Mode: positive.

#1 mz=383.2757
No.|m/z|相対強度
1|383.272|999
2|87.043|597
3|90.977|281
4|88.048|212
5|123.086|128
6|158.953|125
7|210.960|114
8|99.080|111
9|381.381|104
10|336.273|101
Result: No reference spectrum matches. Formula: undetermined. Low-mass fragments fit 87.043 C4H7O2+. tR 10.1 min.

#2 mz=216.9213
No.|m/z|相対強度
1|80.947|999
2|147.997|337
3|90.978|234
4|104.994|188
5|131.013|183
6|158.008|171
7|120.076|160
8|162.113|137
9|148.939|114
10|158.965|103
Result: Probably not a sample metabolite as such: salt cluster ion, C2O2ClF3Na3+. This scan alone may not settle the call. tR 9.9 min.

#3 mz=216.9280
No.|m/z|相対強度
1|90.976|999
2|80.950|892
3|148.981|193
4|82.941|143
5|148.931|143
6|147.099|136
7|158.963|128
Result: Likely inorganic or metal-containing ion. tR 10.1 min.

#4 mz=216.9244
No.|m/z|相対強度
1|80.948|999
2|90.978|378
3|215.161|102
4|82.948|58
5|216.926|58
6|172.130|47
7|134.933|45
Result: Probably not a sample metabolite as such: salt cluster ion, C2O2ClF3Na3+. tR 10.0 min.

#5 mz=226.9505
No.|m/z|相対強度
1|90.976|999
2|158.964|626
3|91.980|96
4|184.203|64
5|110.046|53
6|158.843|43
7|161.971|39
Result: Likely inorganic or metal-containing ion. tR 10.2 min.

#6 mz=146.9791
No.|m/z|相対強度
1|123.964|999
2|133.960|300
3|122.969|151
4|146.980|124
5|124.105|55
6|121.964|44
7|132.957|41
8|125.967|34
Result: Likely inorganic or metal-containing ion. tR 10.1 min.

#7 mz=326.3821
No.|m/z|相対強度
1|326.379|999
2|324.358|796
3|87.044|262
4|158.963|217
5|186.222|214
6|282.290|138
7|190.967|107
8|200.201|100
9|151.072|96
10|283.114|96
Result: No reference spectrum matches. Formula: undetermined. Low-mass fragments fit 87.044 C4H7O2+. tR 10.1 min.

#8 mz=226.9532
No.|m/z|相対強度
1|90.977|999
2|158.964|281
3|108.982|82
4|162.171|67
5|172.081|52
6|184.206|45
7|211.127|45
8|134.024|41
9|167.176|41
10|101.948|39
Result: Likely inorganic or metal-containing ion. tR 10.2 min.

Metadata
Organism listed for the study: Homo sapiens
MS platform: maXis
Study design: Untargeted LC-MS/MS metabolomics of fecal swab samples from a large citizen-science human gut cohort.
Dataset: AmericanGut3K dataset
MassIVE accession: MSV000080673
